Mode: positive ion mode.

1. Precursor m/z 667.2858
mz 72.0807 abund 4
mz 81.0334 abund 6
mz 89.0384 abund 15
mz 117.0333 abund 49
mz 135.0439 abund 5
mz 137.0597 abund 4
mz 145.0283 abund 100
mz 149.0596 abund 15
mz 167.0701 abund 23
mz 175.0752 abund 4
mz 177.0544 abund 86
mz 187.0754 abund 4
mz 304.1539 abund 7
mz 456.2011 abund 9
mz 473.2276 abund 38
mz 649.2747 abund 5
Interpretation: Tentative formulas, best first: C35H43N2O11+ (score 0.57, explains 100%). The first would be C35H42N2O11 as [M+H]+. Small ions: 89.0384 C7H5+, 81.0334 C5H5O+. CE 27.5.

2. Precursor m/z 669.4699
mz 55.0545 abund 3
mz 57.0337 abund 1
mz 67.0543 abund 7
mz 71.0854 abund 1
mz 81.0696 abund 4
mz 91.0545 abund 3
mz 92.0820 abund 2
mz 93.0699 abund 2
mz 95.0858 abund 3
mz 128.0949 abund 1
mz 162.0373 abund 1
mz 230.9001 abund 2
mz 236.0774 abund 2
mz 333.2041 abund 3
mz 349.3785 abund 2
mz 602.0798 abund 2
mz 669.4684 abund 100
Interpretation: Tentative composition C39H66NaO7+. This spectrum alone may not be enough to confirm it. CE 27.5.

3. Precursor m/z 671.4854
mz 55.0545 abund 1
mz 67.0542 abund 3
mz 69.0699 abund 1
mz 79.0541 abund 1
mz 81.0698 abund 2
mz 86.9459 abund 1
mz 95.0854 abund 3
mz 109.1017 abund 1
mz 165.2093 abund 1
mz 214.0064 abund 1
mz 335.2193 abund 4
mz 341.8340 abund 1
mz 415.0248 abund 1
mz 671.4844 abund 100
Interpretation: Tentative composition C39H68NaO7+. CE 27.5.

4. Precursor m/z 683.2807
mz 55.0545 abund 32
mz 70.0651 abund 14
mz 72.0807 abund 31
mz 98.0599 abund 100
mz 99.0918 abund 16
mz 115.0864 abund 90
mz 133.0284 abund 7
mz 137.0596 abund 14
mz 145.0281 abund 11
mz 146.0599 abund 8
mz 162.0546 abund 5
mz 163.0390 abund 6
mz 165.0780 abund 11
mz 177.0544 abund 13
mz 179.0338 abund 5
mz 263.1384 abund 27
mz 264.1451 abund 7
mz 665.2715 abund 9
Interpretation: Tentative formulas, best first: C35H43N2O12+ (score 0.61, explains 97%). The first would be C35H42N2O12 as [M+H]+. Small ions: 137.0596 C8H9O2+, 115.0864 C5H11N2O+, 99.0918 C5H11N2+, 98.0599 C5H8NO+, 72.0807 C4H10N+, 70.0651 C4H8N+, 55.0545 C4H7+. CE 27.5.

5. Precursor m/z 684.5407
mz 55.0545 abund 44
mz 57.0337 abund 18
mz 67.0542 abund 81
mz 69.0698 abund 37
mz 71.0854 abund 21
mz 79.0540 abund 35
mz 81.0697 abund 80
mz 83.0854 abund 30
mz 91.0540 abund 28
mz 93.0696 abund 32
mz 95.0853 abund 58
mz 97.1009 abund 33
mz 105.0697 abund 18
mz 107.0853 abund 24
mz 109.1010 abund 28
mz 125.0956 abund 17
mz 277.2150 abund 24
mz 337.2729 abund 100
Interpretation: Tentative formulas, best first: C39H74NO8+ (score 0.88, explains 100%). Small ions: 97.1009 C7H13+, 95.0853 C7H11+, 93.0696 C7H9+, 81.0697 C6H9+, 79.0540 C6H7+, 69.0698 C5H9+, 67.0542 C5H7+, 55.0545 C4H7+. CE 27.5.

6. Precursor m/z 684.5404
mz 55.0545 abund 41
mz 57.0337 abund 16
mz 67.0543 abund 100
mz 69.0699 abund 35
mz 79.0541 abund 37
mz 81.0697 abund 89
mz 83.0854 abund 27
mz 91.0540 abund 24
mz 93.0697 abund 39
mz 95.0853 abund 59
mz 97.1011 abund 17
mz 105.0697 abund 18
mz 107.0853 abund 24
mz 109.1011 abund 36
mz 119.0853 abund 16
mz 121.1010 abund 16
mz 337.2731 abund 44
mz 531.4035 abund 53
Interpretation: Tentative formulas, best first: C39H74NO8+ (score 0.84, explains 94%). Small ions: 109.1011 C8H13+, 95.0853 C7H11+, 93.0697 C7H9+, 81.0697 C6H9+, 79.0541 C6H7+, 69.0699 C5H9+, 67.0543 C5H7+, 55.0545 C4H7+. CE 27.5.

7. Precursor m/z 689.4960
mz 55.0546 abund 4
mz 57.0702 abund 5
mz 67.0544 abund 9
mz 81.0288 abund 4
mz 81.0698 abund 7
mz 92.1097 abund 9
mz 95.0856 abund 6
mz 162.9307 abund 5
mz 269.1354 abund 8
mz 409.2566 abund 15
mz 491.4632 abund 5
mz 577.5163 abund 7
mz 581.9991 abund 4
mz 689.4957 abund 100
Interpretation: Tentative composition C39H70NaO8+. CE 27.5.

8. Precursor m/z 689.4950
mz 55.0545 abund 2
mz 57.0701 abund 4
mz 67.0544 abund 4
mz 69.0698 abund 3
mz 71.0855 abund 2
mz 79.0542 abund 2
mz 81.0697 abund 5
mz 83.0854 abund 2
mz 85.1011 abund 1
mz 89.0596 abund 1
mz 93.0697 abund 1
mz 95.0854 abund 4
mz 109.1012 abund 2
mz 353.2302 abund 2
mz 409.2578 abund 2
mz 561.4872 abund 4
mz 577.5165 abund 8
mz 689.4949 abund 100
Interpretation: Tentative composition C39H70NaO8+. This spectrum alone may not be enough to confirm it. CE 27.5.

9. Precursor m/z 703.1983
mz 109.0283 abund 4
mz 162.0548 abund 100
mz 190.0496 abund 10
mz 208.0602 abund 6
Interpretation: Tentative formulas, best first: C32H35N2O16+ (score 0.64, explains 95%). CE 27.5.

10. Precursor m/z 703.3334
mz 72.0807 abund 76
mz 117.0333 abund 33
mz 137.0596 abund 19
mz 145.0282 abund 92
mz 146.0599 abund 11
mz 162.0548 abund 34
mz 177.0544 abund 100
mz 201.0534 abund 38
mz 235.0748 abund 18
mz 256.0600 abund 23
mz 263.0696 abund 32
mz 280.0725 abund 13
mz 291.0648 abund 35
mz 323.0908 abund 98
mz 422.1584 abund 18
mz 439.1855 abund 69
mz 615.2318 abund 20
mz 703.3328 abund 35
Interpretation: Likely formula C38H46N4O9 ([M+H]+, ion C38H47N4O9+). CE 27.5.

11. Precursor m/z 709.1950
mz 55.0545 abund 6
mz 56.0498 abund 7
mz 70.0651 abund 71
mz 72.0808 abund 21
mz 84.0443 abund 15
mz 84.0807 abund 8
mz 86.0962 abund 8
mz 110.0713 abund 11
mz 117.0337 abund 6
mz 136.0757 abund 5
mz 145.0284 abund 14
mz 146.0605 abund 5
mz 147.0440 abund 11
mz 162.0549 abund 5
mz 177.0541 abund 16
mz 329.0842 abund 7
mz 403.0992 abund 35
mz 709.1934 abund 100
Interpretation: Small ions: 110.0713 C5H8N3+, 86.0962 C5H12N+, 84.0807 C5H10N+, 84.0443 C4H6NO+, 72.0808 C4H10N+, 70.0651 C4H8N+, 56.0498 C3H6N+, 55.0545 C4H7+. Commonly read as 84.0443 (glutamate or glutamine fragment), 70.0651 (proline immonium), though other structures fit. CE 27.5.

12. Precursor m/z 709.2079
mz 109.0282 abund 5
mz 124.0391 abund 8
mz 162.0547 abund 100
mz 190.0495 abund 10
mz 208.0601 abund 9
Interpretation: Small ions: 124.0391 C6H6NO2+. CE 27.5.

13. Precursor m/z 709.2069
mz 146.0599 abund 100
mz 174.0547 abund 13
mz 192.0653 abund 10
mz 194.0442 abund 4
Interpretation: Not annotated. CE 27.5.

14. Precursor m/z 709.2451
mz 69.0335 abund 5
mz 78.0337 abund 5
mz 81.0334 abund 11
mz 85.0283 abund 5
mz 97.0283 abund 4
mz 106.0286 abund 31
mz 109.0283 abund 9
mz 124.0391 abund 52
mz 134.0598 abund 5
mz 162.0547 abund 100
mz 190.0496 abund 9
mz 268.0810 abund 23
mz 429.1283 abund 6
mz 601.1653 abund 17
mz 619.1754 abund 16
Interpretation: Small ions: 124.0391 C6H6NO2+, 109.0283 C6H5O2+, 81.0334 C5H5O+, 78.0337 C5H4N+. CE 27.5.

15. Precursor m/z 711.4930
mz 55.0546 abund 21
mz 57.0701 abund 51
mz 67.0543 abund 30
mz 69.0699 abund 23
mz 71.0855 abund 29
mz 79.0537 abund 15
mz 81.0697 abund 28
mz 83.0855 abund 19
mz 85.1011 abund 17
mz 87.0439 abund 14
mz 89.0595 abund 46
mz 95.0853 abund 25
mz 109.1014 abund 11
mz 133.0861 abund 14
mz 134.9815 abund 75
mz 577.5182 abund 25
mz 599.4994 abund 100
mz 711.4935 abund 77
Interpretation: Tentative formulas, best first: C38H73NaO8P+ (score 0.15, explains 100%). Small ions: 95.0853 C7H11+, 89.0595 C4H9O2+, 81.0697 C6H9+, 71.0855 C5H11+, 69.0699 C5H9+, 67.0543 C5H7+, 57.0701 C4H9+, 55.0546 C4H7+. Commonly read as 89.0595 (polyethylene glycol unit), though other structures fit. CE 27.5.

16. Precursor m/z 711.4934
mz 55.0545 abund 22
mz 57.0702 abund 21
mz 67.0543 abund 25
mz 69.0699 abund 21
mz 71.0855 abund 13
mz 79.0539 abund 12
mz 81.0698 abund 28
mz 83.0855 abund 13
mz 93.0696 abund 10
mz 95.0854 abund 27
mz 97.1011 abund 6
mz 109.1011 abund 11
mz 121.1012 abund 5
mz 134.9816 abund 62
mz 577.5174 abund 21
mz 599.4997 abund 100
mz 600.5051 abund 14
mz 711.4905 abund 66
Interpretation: Small ions: 95.0854 C7H11+, 83.0855 C6H11+, 81.0698 C6H9+, 71.0855 C5H11+, 69.0699 C5H9+, 67.0543 C5H7+, 57.0702 C4H9+, 55.0545 C4H7+. CE 27.5.

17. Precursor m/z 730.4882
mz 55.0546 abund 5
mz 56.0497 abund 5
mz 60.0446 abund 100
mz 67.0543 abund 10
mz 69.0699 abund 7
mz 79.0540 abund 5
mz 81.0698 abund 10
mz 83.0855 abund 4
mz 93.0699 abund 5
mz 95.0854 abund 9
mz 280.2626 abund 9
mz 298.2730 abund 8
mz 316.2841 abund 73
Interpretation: Tentative formulas, best first: C42H68NO9+ (score 0.82, explains 94%). The first would be C42H67NO9 as [M+H]+. Small ions: 95.0854 C7H11+, 81.0698 C6H9+, 69.0699 C5H9+, 67.0543 C5H7+, 60.0446 C2H6NO+, 55.0546 C4H7+. CE 27.5.

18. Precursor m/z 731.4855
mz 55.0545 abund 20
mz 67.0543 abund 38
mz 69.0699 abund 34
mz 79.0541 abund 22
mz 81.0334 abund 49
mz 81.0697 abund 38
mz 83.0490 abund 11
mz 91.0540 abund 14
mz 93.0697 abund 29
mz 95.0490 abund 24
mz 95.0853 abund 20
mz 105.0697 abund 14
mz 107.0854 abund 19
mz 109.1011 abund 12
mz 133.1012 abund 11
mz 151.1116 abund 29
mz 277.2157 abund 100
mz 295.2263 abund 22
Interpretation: Tentative formulas, best first: C39H72O10P+ (score 0.74, explains 100%); C46H67O7+ (score 0.12, explains 100%). The first would be C39H71O10P as [M+H]+. Small ions: 151.1116 C10H15O+, 95.0490 C6H7O+, 93.0697 C7H9+, 81.0697 C6H9+, 81.0334 C5H5O+, 79.0541 C6H7+, 69.0699 C5H9+, 67.0543 C5H7+. CE 27.5.

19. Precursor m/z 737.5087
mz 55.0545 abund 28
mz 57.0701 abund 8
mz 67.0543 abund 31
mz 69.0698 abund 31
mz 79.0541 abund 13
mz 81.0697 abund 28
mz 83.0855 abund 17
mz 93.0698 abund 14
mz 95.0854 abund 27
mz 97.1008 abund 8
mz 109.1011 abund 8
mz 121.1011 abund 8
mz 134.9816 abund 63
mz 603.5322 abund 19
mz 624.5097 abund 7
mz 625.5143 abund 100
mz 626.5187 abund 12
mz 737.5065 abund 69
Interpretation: Likely formula C40H75O8P ([M+Na]+, ion C40H75NaO8P+). Likely class: Glycerophospholipids. CE 27.5.
Ranked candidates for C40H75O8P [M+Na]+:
CCCCCCCCC=CCCCCCCCC(=O)OCC(COP(=O)(O)OC)OC(=O)CCCCCCCC=CCCCCCCCC 0.30
CCCCCCCC=CCCCCCCCC(=O)OCC(COP(=O)(O)OC)OC(=O)CCCCCCCC=CCCCCCCCCC 0.05
CCCCCCC=CCCCCCCCC(=O)OCC(COP(=O)(O)OC)OC(=O)CCCCCCCCCC=CCCCCCCCC 0.03
none of these 0.62

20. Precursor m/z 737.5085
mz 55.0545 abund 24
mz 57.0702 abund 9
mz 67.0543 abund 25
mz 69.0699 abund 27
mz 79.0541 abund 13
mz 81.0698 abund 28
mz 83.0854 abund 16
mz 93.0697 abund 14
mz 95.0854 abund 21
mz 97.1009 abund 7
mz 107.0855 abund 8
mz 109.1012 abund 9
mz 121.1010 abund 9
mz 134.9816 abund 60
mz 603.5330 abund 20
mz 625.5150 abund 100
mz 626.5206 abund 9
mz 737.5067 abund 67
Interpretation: Likely formula C40H75O8P ([M+Na]+, ion C40H75NaO8P+). Likely class: Glycerophospholipids. CE 27.5.
Ranked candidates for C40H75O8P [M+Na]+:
CCCCCCCCC=CCCCCCCCC(=O)OCC(COP(=O)(O)OC)OC(=O)CCCCCCCC=CCCCCCCCC 0.30
CCCCCCCC=CCCCCCCCC(=O)OCC(COP(=O)(O)OC)OC(=O)CCCCCCCC=CCCCCCCCCC 0.05
CCCCCCC=CCCCCCCCC(=O)OCC(COP(=O)(O)OC)OC(=O)CCCCCCCCCC=CCCCCCCCC 0.03
none of these 0.62

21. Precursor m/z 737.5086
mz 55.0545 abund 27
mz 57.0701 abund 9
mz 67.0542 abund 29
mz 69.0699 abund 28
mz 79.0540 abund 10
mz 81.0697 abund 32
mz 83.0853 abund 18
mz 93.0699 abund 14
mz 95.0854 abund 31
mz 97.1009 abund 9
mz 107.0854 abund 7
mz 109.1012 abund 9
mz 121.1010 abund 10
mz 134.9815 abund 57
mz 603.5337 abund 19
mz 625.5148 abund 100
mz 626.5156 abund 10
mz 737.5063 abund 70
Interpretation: Likely formula C40H75O8P ([M+Na]+, ion C40H75NaO8P+). Likely class: Glycerophospholipids. CE 27.5.
Ranked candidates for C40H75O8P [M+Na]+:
CCCCCCCCC=CCCCCCCCC(=O)OCC(COP(=O)(O)OC)OC(=O)CCCCCCCC=CCCCCCCCC 0.30
CCCCCCCC=CCCCCCCCC(=O)OCC(COP(=O)(O)OC)OC(=O)CCCCCCCC=CCCCCCCCCC 0.05
CCCCCCC=CCCCCCCCC(=O)OCC(COP(=O)(O)OC)OC(=O)CCCCCCCCCC=CCCCCCCCC 0.03
none of these 0.62

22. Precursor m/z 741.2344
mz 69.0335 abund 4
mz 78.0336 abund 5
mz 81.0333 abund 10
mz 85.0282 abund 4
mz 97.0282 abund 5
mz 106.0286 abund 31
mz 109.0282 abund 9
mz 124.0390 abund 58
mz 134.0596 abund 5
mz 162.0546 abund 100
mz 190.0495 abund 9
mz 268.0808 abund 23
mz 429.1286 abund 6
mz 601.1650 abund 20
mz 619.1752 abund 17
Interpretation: Tentative formulas, best first: C32H41N2O18+ (score 0.34, explains 97%). Small ions: 124.0390 C6H6NO2+, 109.0282 C6H5O2+, 81.0333 C5H5O+, 78.0336 C5H4N+. CE 27.5.

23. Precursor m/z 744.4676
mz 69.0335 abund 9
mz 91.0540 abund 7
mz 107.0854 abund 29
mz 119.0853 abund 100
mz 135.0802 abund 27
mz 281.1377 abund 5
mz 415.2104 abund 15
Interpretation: Tentative formulas, best first: C42H66NO10+ (score 0.73, explains 97%). The first would be C42H65NO10 as [M+H]+. Small ions: 135.0802 C9H11O+, 119.0853 C9H11+, 107.0854 C8H11+, 91.0540 C7H7+, 69.0335 C4H5O+. CE 27.5.

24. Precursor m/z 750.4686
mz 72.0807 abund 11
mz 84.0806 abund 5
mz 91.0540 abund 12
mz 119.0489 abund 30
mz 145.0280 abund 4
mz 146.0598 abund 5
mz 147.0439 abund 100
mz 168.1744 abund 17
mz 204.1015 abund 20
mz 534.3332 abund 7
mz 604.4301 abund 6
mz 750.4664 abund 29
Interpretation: Tentative formulas, best first: C43H64N3O8+ (score 0.38, explains 98%). Small ions: 168.1744 C11H22N+, 91.0540 C7H7+, 72.0807 C4H10N+. CE 27.5.

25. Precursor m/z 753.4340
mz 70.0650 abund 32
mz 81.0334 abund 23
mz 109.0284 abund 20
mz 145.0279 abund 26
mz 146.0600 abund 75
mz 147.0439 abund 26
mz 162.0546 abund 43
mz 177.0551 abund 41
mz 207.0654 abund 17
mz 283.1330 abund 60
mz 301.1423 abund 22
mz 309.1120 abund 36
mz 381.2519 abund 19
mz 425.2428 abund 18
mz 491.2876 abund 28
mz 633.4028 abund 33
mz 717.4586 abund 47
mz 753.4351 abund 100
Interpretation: Small ions: 109.0284 C6H5O2+, 81.0334 C5H5O+, 70.0650 C4H8N+. Commonly read as 70.0650 (proline immonium), though other structures fit. CE 27.5.

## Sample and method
Study organism: Zea mays
MS platform: Q Exactive
Dataset: Reference metabolome of Zea mays, several tissues, redundant spectra removed
